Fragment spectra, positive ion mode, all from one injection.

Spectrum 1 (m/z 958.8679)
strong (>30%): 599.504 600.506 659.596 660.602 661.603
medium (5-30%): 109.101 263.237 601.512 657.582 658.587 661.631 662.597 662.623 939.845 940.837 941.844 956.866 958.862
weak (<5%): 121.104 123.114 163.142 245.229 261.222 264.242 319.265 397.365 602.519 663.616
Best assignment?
The ion is C61H114NO6+. Class: Glycerolipids. The selected precursor is its M+2 isotope peak. RT = 9.9 min Energy setting: 20.

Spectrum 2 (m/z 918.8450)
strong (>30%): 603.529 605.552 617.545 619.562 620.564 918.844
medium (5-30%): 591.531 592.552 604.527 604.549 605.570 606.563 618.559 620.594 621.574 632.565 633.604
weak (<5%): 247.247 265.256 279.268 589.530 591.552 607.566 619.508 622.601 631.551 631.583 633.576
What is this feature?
The ion is C58H112NO6+. A better scan would help confirm this. RT = 9.9 min Energy setting: 20.

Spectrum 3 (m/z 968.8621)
strong (>30%): 597.492 598.487 [C38H64NO4+] 671.540 671.597 [C44H79O4+] 673.615 [C44H81O4+] 674.617 968.861 [C62H114NO6+ (precursor)]
medium (5-30%): 135.104 137.136 261.223 [C18H29O+] 262.222 349.242 597.408 599.495 671.628 672.606 [C44H80O4+•] 673.557 674.650 675.631 951.829 952.747 952.828 [C61H110NO6+ (loss of CH4)] 953.832
weak (<5%): 159.119 262.240 263.238 [C18H31O+] 411.378 933.805
What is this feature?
The ion is C62H114NO6+. Class: Glycerolipids. RT = 9.9 min Energy setting: 20.

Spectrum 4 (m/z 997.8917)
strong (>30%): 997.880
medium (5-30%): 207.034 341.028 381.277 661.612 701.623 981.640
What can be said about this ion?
Ion formula probably C63H117N2O6+. This ion alone may not settle the call. RT = 9.9 min Energy setting: 20.

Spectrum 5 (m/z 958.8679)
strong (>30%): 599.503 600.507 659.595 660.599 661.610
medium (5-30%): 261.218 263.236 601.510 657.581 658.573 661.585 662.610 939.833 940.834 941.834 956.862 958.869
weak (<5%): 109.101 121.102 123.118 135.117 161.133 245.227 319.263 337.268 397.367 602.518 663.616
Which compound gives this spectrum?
The ion is C61H114NO6+. Class: Glycerolipids. The selected precursor is its M+2 isotope peak. RT = 10.0 min Energy setting: 20.

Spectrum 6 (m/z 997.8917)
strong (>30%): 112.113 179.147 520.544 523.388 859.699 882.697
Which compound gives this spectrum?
The ion is C63H117N2O6+. This ion alone may not settle the call. Some main peaks are unassigned, so the spectrum may be mixed. RT = 10.0 min Energy setting: 20.

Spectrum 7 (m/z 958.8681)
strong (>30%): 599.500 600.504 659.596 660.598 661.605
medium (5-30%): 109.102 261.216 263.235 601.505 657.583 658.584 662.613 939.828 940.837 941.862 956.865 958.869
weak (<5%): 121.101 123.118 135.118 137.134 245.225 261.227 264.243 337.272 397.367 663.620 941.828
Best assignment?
The ion is C61H114NO6+. The selected precursor is its M+2 isotope peak. RT = 10.0 min Energy setting: 20.

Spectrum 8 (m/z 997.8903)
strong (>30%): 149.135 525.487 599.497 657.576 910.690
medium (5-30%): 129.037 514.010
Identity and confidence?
The ion is C63H117N2O6+. This ion alone may not settle the call. Some main peaks are unassigned, so the spectrum may be mixed. RT = 10.0 min Energy setting: 20.

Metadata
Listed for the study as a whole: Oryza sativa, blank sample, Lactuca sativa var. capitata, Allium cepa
Acquired on: Waters Xevo G2 Q-Tof
Sample: organism: Glycine max; cultivar: Kurofune edamame; tissue: seed
Data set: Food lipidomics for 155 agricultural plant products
